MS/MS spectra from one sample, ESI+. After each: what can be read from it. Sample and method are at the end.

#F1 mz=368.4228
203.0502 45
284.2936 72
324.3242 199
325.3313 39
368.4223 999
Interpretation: Best ion formula, uncertain: C25H54N+. RT = 10.2 min

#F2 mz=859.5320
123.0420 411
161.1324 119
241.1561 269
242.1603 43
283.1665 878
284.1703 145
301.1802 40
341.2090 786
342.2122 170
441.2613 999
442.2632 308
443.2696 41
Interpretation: Best ion formula, uncertain: C50H76NaO10+. Likely class: Prenol lipids. Estimated probability 0.80. RT = 7.9 min.
Annotated peaks: m/z 123.0420 C5H8NaO2+ | m/z 161.1324 C12H17+

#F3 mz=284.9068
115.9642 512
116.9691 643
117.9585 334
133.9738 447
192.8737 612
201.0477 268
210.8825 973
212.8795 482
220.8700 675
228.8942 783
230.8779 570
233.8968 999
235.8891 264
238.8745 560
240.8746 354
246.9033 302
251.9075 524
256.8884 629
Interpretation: Reads as inorganic or metal-containing ion. Estimated probability 0.80. RT = 10.9 min

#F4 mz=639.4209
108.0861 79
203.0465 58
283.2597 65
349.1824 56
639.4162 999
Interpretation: Best ion formula, uncertain: C37H60NaO7+. This ion alone may not settle the call. RT = 10.0 min

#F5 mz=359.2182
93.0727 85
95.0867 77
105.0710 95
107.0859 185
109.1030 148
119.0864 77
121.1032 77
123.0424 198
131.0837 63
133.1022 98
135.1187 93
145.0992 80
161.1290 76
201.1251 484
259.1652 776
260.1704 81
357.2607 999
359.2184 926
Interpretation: Likely formula C20H32O4 ([M+Na]+, ion C20H32NaO4+). Likely class: Prenol lipids. Estimated probability 0.94. RT = 7.1 min.
Annotated peaks: m/z 95.0867 C7H11+ | m/z 105.0710 C8H9+ | m/z 107.0859 C8H11+ | m/z 109.1030 C8H13+ | m/z 119.0864 C9H11+ | m/z 133.1022 C10H13+ | m/z 135.1187 C10H15+ | m/z 201.1251 C12H18NaO+ (loss of C8H14O3) | m/z 259.1652 C15H24NaO2+ (loss of C5H8O2) | m/z 359.2184 C20H32NaO4+ (precursor)

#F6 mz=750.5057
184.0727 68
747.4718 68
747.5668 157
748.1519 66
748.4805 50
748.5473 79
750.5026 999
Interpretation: Best ion formula, uncertain: C42H73NO8P+. RT = 9.7 min

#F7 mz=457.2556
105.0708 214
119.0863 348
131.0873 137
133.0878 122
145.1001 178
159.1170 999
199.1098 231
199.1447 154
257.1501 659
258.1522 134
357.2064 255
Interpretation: Formula candidates: C25H38NaO6+ (score 0.12, explains 94%). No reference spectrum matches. RT = 7.4 min

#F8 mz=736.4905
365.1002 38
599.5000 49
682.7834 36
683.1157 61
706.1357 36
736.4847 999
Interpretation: Ion formula C39H72NNaO8P+; adduct and structure open. A better scan would help confirm this. RT = 11.0 min

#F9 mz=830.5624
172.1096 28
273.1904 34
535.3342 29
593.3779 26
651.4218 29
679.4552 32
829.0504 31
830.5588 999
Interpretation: Best ion formula, uncertain: C44H81NO11P+. A better scan would help confirm this. Estimated probability 0.62. RT = 10.0 min.
Annotated peaks: m/z 593.3779 C30H58O9P+ | m/z 651.4218 C33H64O10P+ (loss of C11H17NO) | m/z 830.5588 C44H81NO11P+ (precursor)

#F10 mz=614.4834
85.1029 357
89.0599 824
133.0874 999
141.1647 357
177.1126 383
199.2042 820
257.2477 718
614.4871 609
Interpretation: [M+NH4]+ of C31H64O10; a weak lead is CCCCCCCCCCCCCOCCOCCOCCOCCOCCOCCOCCOCCOCCO or something close to it. Likely class: Organooxygen compounds. Estimated probability 0.60. RT = 8.1 min.
Chance of each structure for C31H64O10 [M+NH4]+: 60% CCCCCCCCCCCCCOCCOCCOCCOCCOCCOCCOCCOCCOCCO | 40% other
Annotated peaks: m/z 85.1029 C6H13+ | m/z 89.0599 C4H9O2+ | m/z 133.0874 C6H13O3+ | m/z 141.1647 C10H21+ | m/z 177.1126 C8H17O4+ | m/z 199.2042 C13H27O+ | m/z 257.2477 C16H33O2+ | m/z 614.4871 C31H68NO10+ (precursor)

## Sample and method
Source given for the study: food metagenome
Mass spectrometer: maXis
Sample: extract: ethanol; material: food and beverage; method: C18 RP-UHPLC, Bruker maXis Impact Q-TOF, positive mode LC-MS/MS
Study: Global Foodomics dataset 3500
Repository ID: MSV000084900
